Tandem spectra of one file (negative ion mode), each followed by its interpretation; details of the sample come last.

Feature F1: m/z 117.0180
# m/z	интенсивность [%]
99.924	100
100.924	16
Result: Likely inorganic or metal-containing ion. A better scan would help confirm this. Estimated probability 0.78. The spectrum may be mixed. RT 2434 s. CE 21.5.

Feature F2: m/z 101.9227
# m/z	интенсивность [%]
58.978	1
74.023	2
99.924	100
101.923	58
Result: Likely inorganic or metal-containing ion. A better scan would help confirm this. Estimated probability 0.78. The spectrum may be mixed. RT 2435 s. CE 21.5.

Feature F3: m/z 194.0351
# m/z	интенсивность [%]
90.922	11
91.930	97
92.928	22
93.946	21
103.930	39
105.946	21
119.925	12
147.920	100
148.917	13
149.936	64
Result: Likely inorganic or metal-containing ion. Estimated probability 0.80. The spectrum may be mixed. RT 2435 s. CE 21.5.

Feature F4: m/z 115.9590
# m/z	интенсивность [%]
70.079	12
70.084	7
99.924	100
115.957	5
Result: Likely inorganic or metal-containing ion. A better scan would help confirm this. Estimated probability 0.78. The spectrum may be mixed. RT 2435 s. CE 21.5.

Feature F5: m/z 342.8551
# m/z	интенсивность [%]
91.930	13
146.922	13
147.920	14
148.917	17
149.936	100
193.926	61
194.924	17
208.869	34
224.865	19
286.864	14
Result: Likely inorganic or metal-containing ion. Estimated probability 0.80. RT 2435 s. CE 21.5.

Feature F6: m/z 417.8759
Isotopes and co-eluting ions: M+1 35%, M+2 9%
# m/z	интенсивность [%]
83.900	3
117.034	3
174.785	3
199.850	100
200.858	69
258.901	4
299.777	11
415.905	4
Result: Likely inorganic or metal-containing ion. Estimated probability 0.80. RT 2436 s. CE 21.5.

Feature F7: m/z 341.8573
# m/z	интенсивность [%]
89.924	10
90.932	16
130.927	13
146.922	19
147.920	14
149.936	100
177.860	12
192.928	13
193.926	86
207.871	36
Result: Likely inorganic or metal-containing ion. Estimated probability 0.80. RT 2436 s. CE 21.5.

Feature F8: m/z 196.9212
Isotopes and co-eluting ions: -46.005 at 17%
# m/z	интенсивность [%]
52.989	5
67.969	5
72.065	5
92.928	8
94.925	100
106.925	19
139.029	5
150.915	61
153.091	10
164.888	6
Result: Likely inorganic or metal-containing ion. Estimated probability 0.80. RT 2436 s. CE 21.5.

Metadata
Organism: Solanum lycopersicum
MS platform: Thermo Q Exactive Plus Orbitrap
Method: C30 reversed phase, negative mode
Strain: Moneymaker
Material: roots
Extract: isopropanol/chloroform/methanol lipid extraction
Treatment: hypoxia (48 h waterlogging)
This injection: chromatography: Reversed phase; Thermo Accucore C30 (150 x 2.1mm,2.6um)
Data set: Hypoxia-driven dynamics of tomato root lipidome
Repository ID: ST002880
